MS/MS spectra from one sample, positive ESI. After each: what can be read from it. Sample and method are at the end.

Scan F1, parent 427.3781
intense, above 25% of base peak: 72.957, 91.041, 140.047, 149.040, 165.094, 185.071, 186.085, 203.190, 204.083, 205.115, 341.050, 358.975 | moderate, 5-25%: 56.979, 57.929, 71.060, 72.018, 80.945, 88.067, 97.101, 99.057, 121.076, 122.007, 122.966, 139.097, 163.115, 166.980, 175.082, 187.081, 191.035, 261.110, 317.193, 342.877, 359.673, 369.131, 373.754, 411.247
Ion formula probably C26H51O4+. A better scan would help confirm this. Much of the strong signal is not assigned to this ion. Elutes at 50.0 min.

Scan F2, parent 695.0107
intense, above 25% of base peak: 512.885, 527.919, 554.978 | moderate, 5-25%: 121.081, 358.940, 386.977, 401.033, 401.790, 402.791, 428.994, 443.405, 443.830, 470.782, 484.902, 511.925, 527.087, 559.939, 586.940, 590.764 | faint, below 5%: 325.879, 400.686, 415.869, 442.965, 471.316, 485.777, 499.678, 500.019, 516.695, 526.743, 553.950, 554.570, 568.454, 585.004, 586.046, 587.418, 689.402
Likely inorganic or metal-containing ion. (p = 0.65). Elutes at 50.0 min.

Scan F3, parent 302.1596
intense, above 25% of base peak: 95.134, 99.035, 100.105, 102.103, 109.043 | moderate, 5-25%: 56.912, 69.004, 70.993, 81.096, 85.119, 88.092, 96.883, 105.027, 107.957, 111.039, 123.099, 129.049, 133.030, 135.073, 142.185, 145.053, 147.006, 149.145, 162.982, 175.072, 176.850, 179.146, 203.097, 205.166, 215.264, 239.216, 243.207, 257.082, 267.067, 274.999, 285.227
Ion formula C14H24NO6+; adduct and structure open. A better scan would help confirm this. Much of the strong signal is not assigned to this ion. Elutes at 50.0 min.

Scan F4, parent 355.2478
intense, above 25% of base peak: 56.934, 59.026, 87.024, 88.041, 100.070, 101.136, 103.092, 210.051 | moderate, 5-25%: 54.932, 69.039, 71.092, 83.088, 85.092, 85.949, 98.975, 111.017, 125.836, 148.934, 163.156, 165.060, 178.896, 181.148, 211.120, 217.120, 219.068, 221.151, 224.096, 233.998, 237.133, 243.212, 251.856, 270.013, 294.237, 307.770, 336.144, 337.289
Likely siloxane background ion. A better scan would help confirm this. (p = 0.93). Elutes at 50.0 min.

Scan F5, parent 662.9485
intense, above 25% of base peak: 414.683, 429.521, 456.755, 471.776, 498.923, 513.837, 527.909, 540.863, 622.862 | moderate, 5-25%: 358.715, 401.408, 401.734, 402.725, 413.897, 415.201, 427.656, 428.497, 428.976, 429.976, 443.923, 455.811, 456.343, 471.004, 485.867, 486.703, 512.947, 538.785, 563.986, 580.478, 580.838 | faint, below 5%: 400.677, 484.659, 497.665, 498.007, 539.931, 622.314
Likely inorganic or metal-containing ion. (p = 0.65). Elutes at 50.0 min.

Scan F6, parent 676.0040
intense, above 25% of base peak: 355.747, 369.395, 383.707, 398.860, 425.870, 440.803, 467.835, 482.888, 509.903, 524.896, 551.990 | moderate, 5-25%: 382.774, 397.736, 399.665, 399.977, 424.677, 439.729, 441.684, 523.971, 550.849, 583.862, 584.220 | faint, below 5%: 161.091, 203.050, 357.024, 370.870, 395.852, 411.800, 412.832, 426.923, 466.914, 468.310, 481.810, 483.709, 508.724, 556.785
Likely inorganic or metal-containing ion. (p = 0.65). Elutes at 50.0 min.

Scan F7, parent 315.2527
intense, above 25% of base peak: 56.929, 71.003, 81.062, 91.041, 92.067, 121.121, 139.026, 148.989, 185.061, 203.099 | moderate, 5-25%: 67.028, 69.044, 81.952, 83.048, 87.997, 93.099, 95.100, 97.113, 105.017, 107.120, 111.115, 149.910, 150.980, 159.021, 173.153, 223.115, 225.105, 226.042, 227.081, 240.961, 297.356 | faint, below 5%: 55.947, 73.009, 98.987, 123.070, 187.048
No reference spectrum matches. No confident formula. Elutes at 50.0 min.

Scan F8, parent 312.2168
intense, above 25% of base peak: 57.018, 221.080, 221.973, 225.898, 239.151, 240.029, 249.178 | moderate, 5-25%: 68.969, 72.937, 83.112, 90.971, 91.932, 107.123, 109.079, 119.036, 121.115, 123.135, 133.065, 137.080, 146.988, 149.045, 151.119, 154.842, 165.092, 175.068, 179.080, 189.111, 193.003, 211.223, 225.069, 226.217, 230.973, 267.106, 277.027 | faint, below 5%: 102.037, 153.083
Ion formula probably C17H30NO4+. Much of the strong signal is not assigned to this ion. Elutes at 50.0 min.

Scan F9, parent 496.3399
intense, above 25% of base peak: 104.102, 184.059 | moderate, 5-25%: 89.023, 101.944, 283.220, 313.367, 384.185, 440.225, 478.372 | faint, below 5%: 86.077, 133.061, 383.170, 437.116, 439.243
Ion formula probably C24H51NO7P+. Likely class: Glycerophospholipids. (p = 0.90). Elutes at 50.0 min.
Assigned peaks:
184.059: C8H10NO4+
89.023: C3H5O3+

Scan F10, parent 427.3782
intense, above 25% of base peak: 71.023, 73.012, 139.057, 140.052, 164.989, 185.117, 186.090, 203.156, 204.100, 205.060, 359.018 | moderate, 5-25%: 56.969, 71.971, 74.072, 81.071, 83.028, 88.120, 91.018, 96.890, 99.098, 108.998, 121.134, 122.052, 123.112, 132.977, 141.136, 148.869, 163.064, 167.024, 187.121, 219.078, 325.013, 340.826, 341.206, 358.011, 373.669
Ion formula probably C26H51O4+. A better scan would help confirm this. Much of the strong signal is not assigned to this ion. Elutes at 50.0 min.

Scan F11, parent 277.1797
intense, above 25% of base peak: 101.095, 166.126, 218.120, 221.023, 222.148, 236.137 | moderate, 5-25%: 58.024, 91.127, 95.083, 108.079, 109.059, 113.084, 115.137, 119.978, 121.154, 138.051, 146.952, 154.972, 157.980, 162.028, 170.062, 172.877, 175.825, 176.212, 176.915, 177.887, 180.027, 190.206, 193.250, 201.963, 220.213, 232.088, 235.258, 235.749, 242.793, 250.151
Ion formula probably C17H25O3+. Much of the strong signal is not assigned to this ion. Elutes at 50.0 min.

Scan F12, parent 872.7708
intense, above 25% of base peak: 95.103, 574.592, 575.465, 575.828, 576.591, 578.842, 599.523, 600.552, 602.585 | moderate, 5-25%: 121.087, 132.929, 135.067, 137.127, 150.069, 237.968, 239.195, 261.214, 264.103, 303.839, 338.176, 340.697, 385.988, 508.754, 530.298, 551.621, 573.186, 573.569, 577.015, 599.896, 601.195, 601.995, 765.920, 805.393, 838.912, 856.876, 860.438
Ion formula probably C55H102NO6+. Elutes at 50.0 min.

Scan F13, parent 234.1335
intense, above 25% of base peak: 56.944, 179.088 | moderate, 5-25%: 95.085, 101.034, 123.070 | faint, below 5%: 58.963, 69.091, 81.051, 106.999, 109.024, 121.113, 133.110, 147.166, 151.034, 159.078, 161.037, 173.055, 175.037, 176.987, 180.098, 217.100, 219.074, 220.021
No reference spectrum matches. No confident formula. Elutes at 50.0 min.

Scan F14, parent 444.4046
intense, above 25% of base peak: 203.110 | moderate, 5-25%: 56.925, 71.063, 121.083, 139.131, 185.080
Ion formula probably C26H54NO4+. A better scan would help confirm this. Much of the strong signal is not assigned to this ion. Elutes at 50.0 min.

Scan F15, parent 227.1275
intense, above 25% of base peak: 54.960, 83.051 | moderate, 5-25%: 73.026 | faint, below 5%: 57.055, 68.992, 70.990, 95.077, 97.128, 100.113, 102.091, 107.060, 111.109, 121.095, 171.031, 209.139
Ion formula C12H19O4+; adduct and structure open. A better scan would help confirm this. Much of the strong signal is not assigned to this ion. Elutes at 50.0 min.

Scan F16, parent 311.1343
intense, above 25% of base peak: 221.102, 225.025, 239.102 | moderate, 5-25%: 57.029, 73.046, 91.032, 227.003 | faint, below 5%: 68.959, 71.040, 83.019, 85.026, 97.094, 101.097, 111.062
Likely siloxane background ion. A better scan would help confirm this. (p = 0.93). Elutes at 50.0 min.

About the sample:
Organism: Homo sapiens
MS platform: Orbitrap Eclipse
Run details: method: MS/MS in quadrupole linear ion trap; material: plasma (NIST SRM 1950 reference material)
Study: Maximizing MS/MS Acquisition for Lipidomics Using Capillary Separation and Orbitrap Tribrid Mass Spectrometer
